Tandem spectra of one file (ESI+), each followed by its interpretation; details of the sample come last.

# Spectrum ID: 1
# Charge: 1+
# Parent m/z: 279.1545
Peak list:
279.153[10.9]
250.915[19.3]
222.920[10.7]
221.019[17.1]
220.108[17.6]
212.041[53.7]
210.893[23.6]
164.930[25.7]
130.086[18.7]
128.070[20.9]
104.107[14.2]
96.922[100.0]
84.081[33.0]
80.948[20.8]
Composition C11H23N2O6+; not identified further. A better scan would help confirm this. Some main peaks are unassigned, so the spectrum may be mixed. Elutes at 0.2 min.

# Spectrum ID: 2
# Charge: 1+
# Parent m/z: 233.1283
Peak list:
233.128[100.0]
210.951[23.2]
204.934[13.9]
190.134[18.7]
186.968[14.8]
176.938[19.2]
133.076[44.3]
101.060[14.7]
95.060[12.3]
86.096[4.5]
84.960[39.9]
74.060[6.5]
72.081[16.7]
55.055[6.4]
Best ion formula, uncertain: C13H17N2O2+. A better scan would help confirm this. Elutes at 1.0 min.

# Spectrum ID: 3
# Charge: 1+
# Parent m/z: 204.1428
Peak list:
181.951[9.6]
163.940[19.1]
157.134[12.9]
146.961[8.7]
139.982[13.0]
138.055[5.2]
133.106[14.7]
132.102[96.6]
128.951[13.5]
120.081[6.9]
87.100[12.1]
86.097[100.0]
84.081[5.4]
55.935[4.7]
Ion C9H19N2O3+, likely [M+H]+ of C9H18N2O3; structure open. The selected precursor is its M+1 isotope peak. Elutes at 0.6 min.

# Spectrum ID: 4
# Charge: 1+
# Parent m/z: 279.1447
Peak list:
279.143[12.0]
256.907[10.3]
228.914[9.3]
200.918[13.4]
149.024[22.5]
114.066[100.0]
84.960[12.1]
[M+H]+ of C13H18N4O3; a weak lead is CN(CC(=O)NC(Cc1ccccc1)C(=O)O)C(=N)N or something close to it. Likely class: Carboxylic acids and derivatives. Elutes at 1.5 min.
Peak formulas, by exact mass: 114.066 C4H8N3O+; 149.024 C8H5O3+; 279.143 C13H19N4O3+ (precursor)
Possible structures for C13H18N4O3 [M+H]+ (probability): CN(CC(=O)NC(Cc1ccccc1)C(=O)O)C(=N)N (0.68); none of these (0.32)

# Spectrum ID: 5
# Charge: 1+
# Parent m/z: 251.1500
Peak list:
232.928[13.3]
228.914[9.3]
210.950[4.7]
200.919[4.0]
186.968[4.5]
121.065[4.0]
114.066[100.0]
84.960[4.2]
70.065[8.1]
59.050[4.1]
Tentative formulas, best first: C12H19N4O2+ (52% of fragment height). By mass alone: 114.066 C4H8N3O+, 70.065 C4H8N+. Elutes at 0.7 min.

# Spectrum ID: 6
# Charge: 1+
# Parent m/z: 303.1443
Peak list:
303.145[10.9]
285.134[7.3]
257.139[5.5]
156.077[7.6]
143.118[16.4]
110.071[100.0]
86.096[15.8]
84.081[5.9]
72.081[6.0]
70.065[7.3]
[M+H]+ of C15H18N4O3; a weak lead is Histidinyl-Phenylalanine, NC(Cc1cnc[nH]1)C(=O)NC(Cc1ccccc1)C(=O)O or something close to it. Likely class: Carboxylic acids and derivatives. Elutes at 0.5 min.
Peak formulas, by exact mass: 70.065 C4H8N+; 72.081 C4H10N+; 84.081 C5H10N+; 86.096 C5H12N+; 110.071 C5H8N3+; 143.118 C7H15N2O+; 156.077 C6H10N3O2+; 257.139 C14H17N4O+ loss of CH2O2; 285.134 C15H17N4O2+ loss of H2O; 303.145 C15H19N4O3+ (precursor)
Possible structures for C15H18N4O3 [M+H]+ (probability): Histidinyl-Phenylalanine, NC(Cc1cnc[nH]1)C(=O)NC(Cc1ccccc1)C(=O)O (0.34); Phe-his, NC(Cc1ccccc1)C(=O)NC(Cc1cnc[nH]1)C(=O)O (0.05); none of these (0.61)

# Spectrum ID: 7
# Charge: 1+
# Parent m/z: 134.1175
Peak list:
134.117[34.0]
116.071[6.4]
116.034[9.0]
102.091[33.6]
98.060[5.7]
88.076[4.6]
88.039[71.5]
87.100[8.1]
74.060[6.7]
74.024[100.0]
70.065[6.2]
Composition C6H16NO2+; not identified further. A better scan would help confirm this. Some main peaks are unassigned, so the spectrum may be mixed. Elutes at 0.3 min.

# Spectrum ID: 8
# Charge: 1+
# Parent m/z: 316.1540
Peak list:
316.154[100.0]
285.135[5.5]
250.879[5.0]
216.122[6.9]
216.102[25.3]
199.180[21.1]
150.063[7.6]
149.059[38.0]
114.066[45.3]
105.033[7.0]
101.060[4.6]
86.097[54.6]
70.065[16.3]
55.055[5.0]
Composition C18H22NO4+; not identified further. A better scan would help confirm this. Elutes at 1.2 min.
Peak formulas, by exact mass: 55.055 C4H7+; 70.065 C4H8N+; 86.097 C5H12N+; 101.060 C5H9O2+; 105.033 C7H5O+; 149.059 C9H9O2+; 216.102 C13H14NO2+; 285.135 C17H19NO3+•; 316.154 C18H22NO4+ (precursor)

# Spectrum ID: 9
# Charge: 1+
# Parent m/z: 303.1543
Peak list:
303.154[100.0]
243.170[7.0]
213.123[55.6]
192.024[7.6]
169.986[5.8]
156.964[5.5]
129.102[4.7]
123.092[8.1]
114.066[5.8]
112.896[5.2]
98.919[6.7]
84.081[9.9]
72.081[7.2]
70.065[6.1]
Tentative formulas, best first: C13H23N2O6+ (46% of fragment height). Top candidate: [M+H]+ of C13H22N2O6. Under C13H23N2O6+: fragments: 213.123 C10H17N2O3+, 129.102 C6H13N2O+, 123.092 C7H11N2+, 84.081 C5H10N+, 72.081 C4H10N+, 70.065 C4H8N+. Precursor loses C6H12O6 to 123.092. Elutes at 0.3 min.

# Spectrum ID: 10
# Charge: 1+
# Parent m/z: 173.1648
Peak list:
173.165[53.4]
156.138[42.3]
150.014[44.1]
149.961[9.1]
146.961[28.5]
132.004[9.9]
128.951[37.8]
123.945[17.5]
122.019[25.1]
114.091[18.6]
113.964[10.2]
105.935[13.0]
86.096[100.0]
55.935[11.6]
Ion C9H21N2O+, likely [M+H]+ of C9H20N2O; structure open. Elutes at 0.5 min.

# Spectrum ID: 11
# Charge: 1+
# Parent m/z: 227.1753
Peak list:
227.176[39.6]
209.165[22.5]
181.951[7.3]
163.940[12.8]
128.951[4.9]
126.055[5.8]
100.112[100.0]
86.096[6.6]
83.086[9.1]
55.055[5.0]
Tentatively 1,8-diazacyclotetradecane-2,7-dione, O=C1CCCCC(=O)NCCCCCCN1 (C12H22N2O2, [M+H]+). Elutes at 1.2 min.
Peak formulas, by exact mass: 55.055 C4H7+; 83.086 C6H11+; 86.096 C5H12N+; 100.112 C6H14N+; 126.055 C6H8NO2+; 209.165 C12H21N2O+ loss of H2O; 227.176 C12H23N2O2+ (precursor)
Possible structures for C12H22N2O2 [M+H]+ (probability): 1,8-diazacyclotetradecane-2,7-dione, O=C1CCCCC(=O)NCCCCCCN1 (0.61); none of these (0.39)

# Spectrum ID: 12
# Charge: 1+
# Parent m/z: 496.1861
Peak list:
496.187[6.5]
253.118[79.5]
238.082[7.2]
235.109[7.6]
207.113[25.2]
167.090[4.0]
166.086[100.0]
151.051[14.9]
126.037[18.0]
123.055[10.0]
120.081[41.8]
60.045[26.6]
Tentative formulas, best first: C21H30N5O7S+ (98% of fragment height). By mass alone: 123.055 C6H7N2O+, 120.081 C8H10N+, 60.045 C2H6NO+. Often a marker: 120.081 (phenylalanine immonium); isomers are possible. Elutes at 2.0 min.

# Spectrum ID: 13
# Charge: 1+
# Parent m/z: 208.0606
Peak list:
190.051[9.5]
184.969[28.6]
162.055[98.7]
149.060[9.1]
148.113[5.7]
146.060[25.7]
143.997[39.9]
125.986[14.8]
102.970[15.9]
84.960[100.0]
Reads as calcium adduct ion (CaC4H14N3O4+). Elutes at 0.7 min.

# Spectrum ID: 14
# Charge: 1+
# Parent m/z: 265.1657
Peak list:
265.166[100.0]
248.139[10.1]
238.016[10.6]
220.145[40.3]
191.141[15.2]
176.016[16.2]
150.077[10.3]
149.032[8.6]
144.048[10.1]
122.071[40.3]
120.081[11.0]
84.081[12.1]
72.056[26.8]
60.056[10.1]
Ion C13H21N4O2+, likely [M+H]+ of C13H20N4O2; structure open. Elutes at 0.5 min.
Peak formulas, by exact mass: 84.081 C5H10N+; 120.081 C8H10N+; 122.071 C6H8N3+; 191.141 C11H17N3+•; 220.145 C12H18N3O+ loss of CH3NO; 248.139 C13H18N3O2+ loss of NH3; 265.166 C13H21N4O2+ (precursor)

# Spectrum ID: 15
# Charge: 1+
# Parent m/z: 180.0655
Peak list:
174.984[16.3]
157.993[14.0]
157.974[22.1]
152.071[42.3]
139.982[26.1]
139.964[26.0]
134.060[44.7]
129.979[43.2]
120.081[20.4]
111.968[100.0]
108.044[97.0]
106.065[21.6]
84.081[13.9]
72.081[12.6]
Composition C9H10NO3+; not identified further. Elutes at 1.2 min.

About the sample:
Species: Mus musculus
Acquired on: Q Exactive
Preparation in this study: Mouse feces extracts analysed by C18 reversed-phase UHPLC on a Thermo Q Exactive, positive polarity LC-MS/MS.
Material: feces
Genotype: Fpr1 knockout
Medium: normal chow diet
Study: SEED - Fpr1
Repository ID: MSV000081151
